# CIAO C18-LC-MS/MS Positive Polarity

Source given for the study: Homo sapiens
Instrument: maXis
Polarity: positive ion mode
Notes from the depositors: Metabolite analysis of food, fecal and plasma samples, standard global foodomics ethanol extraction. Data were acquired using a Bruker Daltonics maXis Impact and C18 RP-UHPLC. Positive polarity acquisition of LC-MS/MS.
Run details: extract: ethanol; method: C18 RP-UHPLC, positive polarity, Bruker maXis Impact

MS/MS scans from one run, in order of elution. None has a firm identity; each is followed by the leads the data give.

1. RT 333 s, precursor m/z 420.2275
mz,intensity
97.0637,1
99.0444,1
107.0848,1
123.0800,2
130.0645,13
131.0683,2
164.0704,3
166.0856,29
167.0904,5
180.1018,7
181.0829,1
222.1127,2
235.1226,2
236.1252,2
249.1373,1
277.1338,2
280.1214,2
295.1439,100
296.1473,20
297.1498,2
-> Ion formula probably C25H30N3O3+. Estimated probability 0.61.
Peak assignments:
295.1439: C18H19N2O2+ (C7H11NO lost)
180.1018: C10H14NO2+
166.0856: C9H12NO2+
130.0645: C9H8N+

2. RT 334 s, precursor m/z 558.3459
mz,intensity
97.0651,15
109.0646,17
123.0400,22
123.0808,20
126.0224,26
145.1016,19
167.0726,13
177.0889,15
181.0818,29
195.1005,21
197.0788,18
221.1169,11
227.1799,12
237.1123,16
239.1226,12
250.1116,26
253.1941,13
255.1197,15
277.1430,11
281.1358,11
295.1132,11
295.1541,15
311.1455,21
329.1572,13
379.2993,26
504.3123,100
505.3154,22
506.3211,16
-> Ion formula probably C29H52NO7S+. Class: Steroids and steroid derivatives. Estimated probability 0.88.
Peak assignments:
504.3123: C29H46NO4S+ (3 H2O lost)
379.2993: C27H39O+ (C2H13NO6S lost)
295.1541: C16H23O5+
281.1358: C19H21S+
277.1430: C16H21O4+
253.1941: C19H25+
227.1799: C17H23+
221.1169: C13H17O3+
145.1016: C11H13+
126.0224: C2H8NO3S+
109.0646: C7H9O+
97.0651: C6H9O+
Chance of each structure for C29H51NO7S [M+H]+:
CC(CCCC(C)C1CCC2C3C(O)CC4CC(O)CCC4(C)C3CC(O)C12C)C(=O)NCCS(=O)(=O)O: 34%
CC(C)C(CS(=O)(=O)O)NC(=O)CCC(C)C1CCC2C3C(O)CC4CC(O)CCC4(C)C3CC(O)C12C: 8%
CCC1C(O)C2C(CC(O)C3(C)C(C(C)CCC(=O)NC(C)CS(=O)(=O)O)CCC23)C2(C)CCC(O)CC12: 5%
something else: 53%

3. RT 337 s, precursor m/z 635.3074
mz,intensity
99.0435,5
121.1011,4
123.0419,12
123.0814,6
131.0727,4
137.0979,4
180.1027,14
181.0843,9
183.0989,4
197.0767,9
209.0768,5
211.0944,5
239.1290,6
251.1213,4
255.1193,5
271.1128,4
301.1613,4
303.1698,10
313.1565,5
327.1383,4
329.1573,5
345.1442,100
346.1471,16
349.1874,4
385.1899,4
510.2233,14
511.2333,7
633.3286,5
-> Likely formula C34H42N4O8 ([M+H]+, ion C34H43N4O8+). Class: Tetrapyrroles and derivatives. This scan alone may not settle the call. Estimated probability 0.81.
Peak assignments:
511.2333: C29H35O8+ (C5H8N4 lost)
510.2233: C27H32N3O7+ (C7H11NO lost)
385.1899: C25H25N2O2+
345.1442: C18H21N2O5+
303.1698: C17H23N2O3+
271.1128: C8H19N2O8+
239.1290: C14H15N4+
99.0435: C5H7O2+

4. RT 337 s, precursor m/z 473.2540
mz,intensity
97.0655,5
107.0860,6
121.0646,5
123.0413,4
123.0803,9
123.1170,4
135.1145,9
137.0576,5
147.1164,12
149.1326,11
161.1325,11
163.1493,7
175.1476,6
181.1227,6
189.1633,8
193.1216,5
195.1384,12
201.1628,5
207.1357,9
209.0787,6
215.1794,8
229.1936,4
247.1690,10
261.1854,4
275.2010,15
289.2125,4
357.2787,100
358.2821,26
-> By mass alone: 161.1325 C12H17+, 149.1326 C11H17+, 147.1164 C11H15+.

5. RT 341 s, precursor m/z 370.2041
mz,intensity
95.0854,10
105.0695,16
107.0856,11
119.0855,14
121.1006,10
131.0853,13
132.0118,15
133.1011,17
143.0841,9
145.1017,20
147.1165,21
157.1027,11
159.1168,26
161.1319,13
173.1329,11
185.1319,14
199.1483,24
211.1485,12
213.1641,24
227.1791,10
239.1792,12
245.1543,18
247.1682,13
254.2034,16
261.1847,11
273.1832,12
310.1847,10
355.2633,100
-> Ion formula probably C19H32NO4S+. This scan alone may not settle the call. Estimated probability 0.77.
Peak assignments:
261.1847: C17H25O2+ (C2H7NO2S lost)
247.1682: C16H23O2+ (C3H9NO2S lost)
239.1792: C18H23+ (CH9NO4S lost)
227.1791: C17H23+ (C2H9NO4S lost)
213.1641: C16H21+ (C3H11NO4S lost)
211.1485: C16H19+ (C3H13NO4S lost)
199.1483: C15H19+ (C4H13NO4S lost)
185.1319: C14H17+ (C5H15NO4S lost)
173.1329: C13H17+ (C6H15NO4S lost)
161.1319: C12H17+
159.1168: C12H15+
147.1165: C11H15+
145.1017: C11H13+
133.1011: C10H13+
132.0118: C4H6NO2S+
131.0853: C10H11+
119.0855: C9H11+
107.0856: C8H11+
105.0695: C8H9+
95.0854: C7H11+

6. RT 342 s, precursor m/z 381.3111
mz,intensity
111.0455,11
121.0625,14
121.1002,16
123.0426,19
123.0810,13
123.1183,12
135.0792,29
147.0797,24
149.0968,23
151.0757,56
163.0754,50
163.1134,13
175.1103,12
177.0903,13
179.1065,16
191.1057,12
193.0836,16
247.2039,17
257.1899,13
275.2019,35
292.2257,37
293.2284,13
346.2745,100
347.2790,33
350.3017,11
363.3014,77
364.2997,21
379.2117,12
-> Ion formula probably C22H41N2O3+. Estimated probability 0.55.
Peak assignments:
346.2745: C22H36NO2+ (H2O + NH3 lost)
292.2257: C18H30NO2+ (C4H11NO lost)
191.1057: C12H15O2+ (C10H26N2O lost)
179.1065: C11H15O2+
177.0903: C11H13O2+
163.0754: C10H11O2+
151.0757: C9H11O2+
149.0968: C10H13O+
147.0797: C10H11O+
135.0792: C9H11O+

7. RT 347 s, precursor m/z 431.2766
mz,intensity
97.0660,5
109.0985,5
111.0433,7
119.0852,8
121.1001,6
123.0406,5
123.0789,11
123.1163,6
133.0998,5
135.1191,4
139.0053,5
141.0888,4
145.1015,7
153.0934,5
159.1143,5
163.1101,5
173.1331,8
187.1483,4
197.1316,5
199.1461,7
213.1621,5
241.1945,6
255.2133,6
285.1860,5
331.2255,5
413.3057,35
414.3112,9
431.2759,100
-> Ion formula probably C24H40NaO5+.

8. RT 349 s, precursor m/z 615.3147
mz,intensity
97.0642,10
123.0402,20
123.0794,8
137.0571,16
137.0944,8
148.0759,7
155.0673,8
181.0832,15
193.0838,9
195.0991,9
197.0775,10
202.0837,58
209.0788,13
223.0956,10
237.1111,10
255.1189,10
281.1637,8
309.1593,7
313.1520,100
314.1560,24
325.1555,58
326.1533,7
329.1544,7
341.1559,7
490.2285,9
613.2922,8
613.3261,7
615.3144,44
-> Likely formula C33H44N4O6 ([M+Na]+, ion C33H44N4NaO6+). Class: Tetrapyrroles and derivatives. Estimated probability 0.82.
Peak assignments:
615.3144: C33H44N4NaO6+ (precursor)
490.2285: C26H33N3NaO5+ (C7H11NO lost)
326.1533: C23H20NO+
325.1555: C22H22NaO+
313.1520: C16H22N2NaO3+
309.1593: C19H21N2O2+
281.1637: C18H21N2O+
202.0837: C10H13NNaO2+
193.0838: C9H14NaO3+
155.0673: C6H12NaO3+
148.0759: C9H10NO+
97.0642: C6H9O+
Chance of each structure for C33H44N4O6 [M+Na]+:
Urobilinogen, CCC1=C(C)C(Cc2[nH]c(Cc3[nH]c(CC4NC(=O)C(C)=C4CC)c(C)c3CCC(=O)O)c(CCC(=O)O)c2C)NC1=O: 47%
CCC1=C(C)C(Cc2[nH]c(Cc3[nH]c(CC4NC(=O)C(CC)=C4C)c(C)c3CCC(=O)O)c(CCC(=O)O)c2C)NC1=O: 4%
something else: 49%

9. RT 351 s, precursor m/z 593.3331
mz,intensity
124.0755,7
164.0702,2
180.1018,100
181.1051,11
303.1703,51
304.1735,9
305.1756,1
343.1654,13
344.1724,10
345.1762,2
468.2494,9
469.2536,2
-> Tentatively Urobilinogen, CCC1=C(C)C(Cc2[nH]c(Cc3[nH]c(CC4NC(=O)C(C)=C4CC)c(C)c3CCC(=O)O)c(CCC(=O)O)c2C)NC1=O (C33H44N4O6, [M+H]+). Estimated probability 0.69.
Peak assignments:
468.2494: C26H34N3O5+ (C7H11NO lost)
343.1654: C19H23N2O4+
303.1703: C17H23N2O3+
180.1018: C10H14NO2+
124.0755: C7H10NO+
Chance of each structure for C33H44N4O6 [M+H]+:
Urobilinogen, CCC1=C(C)C(Cc2[nH]c(Cc3[nH]c(CC4NC(=O)C(C)=C4CC)c(C)c3CCC(=O)O)c(CCC(=O)O)c2C)NC1=O: 69%
CCC1=C(C)C(Cc2[nH]c(Cc3[nH]c(CC4NC(=O)C(CC)=C4C)c(C)c3CCC(=O)O)c(CCC(=O)O)c2C)NC1=O: 6%
something else: 25%

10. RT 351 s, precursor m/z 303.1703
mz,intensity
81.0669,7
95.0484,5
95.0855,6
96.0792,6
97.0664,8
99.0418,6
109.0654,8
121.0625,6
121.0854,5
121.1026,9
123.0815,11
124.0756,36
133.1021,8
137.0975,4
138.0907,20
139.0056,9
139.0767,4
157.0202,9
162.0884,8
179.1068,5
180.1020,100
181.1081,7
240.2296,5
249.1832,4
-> Likely formula C17H22N2O3 ([M+H]+, ion C17H23N2O3+). This scan alone may not settle the call. Estimated probability 0.74.
Peak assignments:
180.1020: C10H14NO2+ (C7H9NO lost)
179.1068: C11H15O2+ (C6H8N2O lost)
138.0907: C8H12NO+ (C9H11NO2 lost)
124.0756: C7H10NO+ (C10H13NO2 lost)
109.0654: C7H9O+ (C10H14N2O2 lost)
95.0855: C7H11+
95.0484: C6H7O+

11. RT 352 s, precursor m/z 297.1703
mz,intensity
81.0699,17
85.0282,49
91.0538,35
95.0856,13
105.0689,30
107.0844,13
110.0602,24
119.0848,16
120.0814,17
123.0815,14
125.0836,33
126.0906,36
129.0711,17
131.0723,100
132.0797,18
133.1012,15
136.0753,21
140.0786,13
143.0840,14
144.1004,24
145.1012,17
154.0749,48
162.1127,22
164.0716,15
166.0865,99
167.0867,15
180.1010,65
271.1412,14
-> By mass alone: 162.1127 C7H16NO3+, 145.1012 C11H13+, 136.0753 C8H10NO+, 133.1012 C10H13+, 119.0848 C9H11+, 110.0602 C6H8NO+, 95.0856 C7H11+, 91.0538 C7H7+, 85.0282 C4H5O2+, 81.0699 C6H9+.

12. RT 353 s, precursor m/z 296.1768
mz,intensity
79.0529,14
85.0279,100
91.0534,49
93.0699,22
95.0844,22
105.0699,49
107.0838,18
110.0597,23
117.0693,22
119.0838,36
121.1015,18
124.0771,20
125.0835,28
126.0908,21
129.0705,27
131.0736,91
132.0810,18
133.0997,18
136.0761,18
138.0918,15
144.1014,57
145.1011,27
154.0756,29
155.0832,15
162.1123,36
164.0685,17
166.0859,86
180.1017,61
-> By mass alone: 145.1011 C11H13+, 132.0810 C9H10N+, 126.0908 C7H12NO+, 117.0693 C9H9+, 110.0597 C6H8NO+, 105.0699 C8H9+, 93.0699 C7H9+, 85.0279 C4H5O2+.

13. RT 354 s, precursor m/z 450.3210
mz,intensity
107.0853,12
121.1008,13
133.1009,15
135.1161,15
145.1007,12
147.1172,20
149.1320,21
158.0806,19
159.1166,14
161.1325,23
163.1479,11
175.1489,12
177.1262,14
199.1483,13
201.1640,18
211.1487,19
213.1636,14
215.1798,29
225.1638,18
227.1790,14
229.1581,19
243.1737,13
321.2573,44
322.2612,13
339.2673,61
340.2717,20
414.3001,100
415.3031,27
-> Likely Glycoursodeoxycholic acid, CC(CCC(=O)NCC(=O)O)C1CCC2C3C(O)CC4CC(O)CCC4(C)C3CCC12C (C26H43NO5, [M+H]+). Class: Steroids and steroid derivatives. Estimated probability 0.81.
Peak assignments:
414.3001: C26H40NO3+ (2 H2O lost)
339.2673: C24H35O+ (C2H9NO4 lost)
321.2573: C24H33+ (C2H11NO5 lost)
243.1737: C17H23O+
229.1581: C16H21O+
227.1790: C17H23+
225.1638: C17H21+
215.1798: C16H23+
213.1636: C16H21+
211.1487: C16H19+
201.1640: C15H21+
199.1483: C15H19+
177.1262: C12H17O+
163.1479: C12H19+
161.1325: C12H17+
159.1166: C12H15+
158.0806: C7H12NO3+ (piece *C(C)CCC(=O)NCC(=O)O)
149.1320: C11H17+
147.1172: C11H15+
145.1007: C11H13+
135.1161: C10H15+
133.1009: C10H13+
107.0853: C8H11+
Chance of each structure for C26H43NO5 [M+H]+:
Glycoursodeoxycholic acid, CC(CCC(=O)NCC(=O)O)C1CCC2C3C(O)CC4CC(O)CCC4(C)C3CCC12C: 81%
glycodeoxycholic acid, CC(CCC(=O)NCC(=O)O)C1CCC2C3CCC4CC(O)CCC4(C)C3CC(O)C12C: 3%
something else: 16%

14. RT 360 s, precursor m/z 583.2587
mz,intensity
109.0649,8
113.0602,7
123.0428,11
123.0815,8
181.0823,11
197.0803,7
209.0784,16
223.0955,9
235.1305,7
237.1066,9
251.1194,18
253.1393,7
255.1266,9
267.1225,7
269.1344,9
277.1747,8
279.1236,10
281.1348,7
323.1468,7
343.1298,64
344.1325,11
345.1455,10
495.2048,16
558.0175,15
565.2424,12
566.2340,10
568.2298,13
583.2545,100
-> By mass alone: 109.0649 C7H9O+.

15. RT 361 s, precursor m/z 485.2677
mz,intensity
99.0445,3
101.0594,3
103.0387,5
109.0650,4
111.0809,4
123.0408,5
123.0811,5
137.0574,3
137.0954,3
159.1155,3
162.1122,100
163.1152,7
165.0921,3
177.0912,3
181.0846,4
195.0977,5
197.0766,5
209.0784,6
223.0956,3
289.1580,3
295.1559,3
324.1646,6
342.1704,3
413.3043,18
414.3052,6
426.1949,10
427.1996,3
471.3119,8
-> By mass alone: 162.1122 C7H16NO3+, 103.0387 C4H7O3+.
